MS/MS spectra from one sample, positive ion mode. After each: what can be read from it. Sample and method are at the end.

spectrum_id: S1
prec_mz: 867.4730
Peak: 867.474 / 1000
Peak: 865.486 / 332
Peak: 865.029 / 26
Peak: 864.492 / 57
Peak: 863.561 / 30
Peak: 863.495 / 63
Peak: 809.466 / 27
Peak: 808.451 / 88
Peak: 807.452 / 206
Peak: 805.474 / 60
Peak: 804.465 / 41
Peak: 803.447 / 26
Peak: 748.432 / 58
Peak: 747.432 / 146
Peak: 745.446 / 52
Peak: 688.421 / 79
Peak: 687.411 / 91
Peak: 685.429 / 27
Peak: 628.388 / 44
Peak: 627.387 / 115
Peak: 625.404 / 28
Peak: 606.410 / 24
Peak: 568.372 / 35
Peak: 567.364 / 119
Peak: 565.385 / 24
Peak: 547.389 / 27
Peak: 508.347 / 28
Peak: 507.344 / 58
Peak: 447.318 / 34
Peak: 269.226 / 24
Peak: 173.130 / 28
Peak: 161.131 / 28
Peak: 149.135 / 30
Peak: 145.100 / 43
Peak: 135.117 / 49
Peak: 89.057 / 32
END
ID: Neutral losses: C2H4O2 to 807.452, C6H12O6 to 687.411. Small ions: 135.117 C10H15+. Formula: undetermined. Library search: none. Retention time: 7.0 min.

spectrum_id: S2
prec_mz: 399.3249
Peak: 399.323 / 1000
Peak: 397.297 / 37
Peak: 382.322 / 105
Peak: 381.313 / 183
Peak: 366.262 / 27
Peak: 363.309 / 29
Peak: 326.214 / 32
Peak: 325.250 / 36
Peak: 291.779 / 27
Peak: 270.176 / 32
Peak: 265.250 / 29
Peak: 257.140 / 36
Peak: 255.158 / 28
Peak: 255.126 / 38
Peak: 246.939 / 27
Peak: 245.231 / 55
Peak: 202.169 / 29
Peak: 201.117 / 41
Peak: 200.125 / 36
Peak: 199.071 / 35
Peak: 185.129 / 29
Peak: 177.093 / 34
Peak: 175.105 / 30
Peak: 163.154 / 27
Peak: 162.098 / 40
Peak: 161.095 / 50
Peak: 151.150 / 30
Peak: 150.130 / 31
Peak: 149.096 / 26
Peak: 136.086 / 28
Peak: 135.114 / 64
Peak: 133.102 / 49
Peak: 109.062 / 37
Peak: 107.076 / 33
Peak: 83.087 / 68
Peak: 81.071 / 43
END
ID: The ion is C27H43O2+. Retention time: 7.0 min.

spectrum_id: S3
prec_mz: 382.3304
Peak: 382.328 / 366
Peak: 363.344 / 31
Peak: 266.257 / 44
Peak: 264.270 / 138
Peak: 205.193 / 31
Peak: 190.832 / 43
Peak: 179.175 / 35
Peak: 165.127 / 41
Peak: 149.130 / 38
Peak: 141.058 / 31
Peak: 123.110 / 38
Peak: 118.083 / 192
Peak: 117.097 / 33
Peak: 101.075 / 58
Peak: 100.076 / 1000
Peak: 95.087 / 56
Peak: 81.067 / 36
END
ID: C23H44NO3+; most likely C23H43NO3 as [M+H]+. No structure assigned. A better scan would help confirm this. Estimated probability 0.87. Retention time: 7.0 min.
Peak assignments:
100.076 = C5H10NO+
165.127 = C11H17O+
382.328 = precursor

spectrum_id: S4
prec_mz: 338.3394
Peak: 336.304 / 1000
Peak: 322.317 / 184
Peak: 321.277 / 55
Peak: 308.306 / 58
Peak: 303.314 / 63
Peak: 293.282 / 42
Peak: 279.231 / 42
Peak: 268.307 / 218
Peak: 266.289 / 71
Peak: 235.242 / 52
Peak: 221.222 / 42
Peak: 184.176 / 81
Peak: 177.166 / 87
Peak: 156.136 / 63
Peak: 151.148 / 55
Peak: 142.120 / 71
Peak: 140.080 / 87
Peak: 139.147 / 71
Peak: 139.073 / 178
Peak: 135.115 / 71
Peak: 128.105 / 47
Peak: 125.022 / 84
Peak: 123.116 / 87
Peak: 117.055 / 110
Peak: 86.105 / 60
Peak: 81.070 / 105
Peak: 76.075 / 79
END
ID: Ion formula probably C22H44NO+. A better scan would help confirm this. Some main peaks are unassigned, so the spectrum may be mixed. Retention time: 7.1 min.

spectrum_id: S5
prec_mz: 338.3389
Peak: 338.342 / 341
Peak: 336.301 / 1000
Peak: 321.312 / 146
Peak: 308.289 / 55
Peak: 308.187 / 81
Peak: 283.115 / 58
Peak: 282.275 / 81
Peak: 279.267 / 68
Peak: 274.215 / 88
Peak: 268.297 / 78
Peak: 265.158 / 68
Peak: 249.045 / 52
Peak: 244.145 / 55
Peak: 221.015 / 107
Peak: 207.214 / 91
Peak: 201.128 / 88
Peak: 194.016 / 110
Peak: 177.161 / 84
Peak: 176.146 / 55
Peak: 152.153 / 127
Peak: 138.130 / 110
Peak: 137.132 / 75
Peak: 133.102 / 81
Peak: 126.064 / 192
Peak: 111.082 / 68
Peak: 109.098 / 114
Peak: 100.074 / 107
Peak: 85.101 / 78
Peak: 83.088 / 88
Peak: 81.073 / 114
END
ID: The ion is C22H44NO+. A better scan would help confirm this. Some main peaks are unassigned, so the spectrum may be mixed. Retention time: 7.1 min.

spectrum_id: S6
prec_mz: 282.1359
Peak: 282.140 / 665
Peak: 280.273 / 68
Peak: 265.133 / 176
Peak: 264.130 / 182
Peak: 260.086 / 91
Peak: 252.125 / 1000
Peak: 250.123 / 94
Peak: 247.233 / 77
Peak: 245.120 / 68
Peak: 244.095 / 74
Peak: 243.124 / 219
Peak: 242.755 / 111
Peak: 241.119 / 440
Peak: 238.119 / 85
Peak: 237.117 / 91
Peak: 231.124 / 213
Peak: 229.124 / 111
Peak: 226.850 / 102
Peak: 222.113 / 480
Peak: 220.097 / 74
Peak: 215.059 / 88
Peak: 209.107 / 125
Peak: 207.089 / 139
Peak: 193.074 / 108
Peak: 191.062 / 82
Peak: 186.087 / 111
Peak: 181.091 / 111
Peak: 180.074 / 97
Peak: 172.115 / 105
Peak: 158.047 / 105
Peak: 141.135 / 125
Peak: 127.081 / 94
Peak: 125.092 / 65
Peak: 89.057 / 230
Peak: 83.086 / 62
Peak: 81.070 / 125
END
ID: Neutral losses: CH2O to 252.125, C2H4O2 to 222.113. Small ions: 83.086 C6H11+, 81.070 C6H9+. Formula: undetermined. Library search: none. Retention time: 7.1 min.

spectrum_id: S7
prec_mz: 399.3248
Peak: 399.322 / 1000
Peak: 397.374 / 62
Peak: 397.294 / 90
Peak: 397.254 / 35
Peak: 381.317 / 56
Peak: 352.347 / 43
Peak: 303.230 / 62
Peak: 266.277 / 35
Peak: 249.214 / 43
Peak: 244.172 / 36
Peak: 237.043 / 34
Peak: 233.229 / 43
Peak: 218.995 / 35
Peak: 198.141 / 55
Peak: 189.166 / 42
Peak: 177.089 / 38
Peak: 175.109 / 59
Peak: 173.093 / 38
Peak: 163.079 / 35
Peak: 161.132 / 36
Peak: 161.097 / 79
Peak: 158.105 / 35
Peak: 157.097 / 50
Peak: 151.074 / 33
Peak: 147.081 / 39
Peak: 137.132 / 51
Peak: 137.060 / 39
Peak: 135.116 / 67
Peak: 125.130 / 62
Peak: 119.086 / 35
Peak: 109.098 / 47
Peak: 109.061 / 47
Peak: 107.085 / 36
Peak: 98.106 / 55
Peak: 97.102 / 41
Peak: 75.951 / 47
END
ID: Ion formula probably C27H43O2+. Retention time: 7.2 min.

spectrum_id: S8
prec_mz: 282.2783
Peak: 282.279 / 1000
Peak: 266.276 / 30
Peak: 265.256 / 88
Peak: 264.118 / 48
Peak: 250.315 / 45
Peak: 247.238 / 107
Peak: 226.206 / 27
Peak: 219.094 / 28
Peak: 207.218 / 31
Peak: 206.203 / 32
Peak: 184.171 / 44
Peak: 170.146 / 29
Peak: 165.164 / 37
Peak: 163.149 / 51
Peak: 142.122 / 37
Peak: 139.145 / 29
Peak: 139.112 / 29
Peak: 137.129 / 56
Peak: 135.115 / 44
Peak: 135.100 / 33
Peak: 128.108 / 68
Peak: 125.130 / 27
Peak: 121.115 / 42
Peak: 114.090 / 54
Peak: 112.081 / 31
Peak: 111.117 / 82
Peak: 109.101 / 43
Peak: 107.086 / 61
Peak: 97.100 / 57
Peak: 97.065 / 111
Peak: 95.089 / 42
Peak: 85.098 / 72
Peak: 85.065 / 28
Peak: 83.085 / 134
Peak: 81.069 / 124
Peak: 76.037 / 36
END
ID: The ion is C18H36NO+. Retention time: 7.2 min.

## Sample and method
Organism or sample type: Homo sapiens
Acquired on: maXis
Preparation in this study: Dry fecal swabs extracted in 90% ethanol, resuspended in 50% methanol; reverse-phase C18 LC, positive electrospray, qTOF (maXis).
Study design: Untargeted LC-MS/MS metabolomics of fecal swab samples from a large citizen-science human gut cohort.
Clinical group: unhealthy (not otherwise specified)
Extract: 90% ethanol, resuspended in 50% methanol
Material: feces
Title: AmericanGut3K dataset
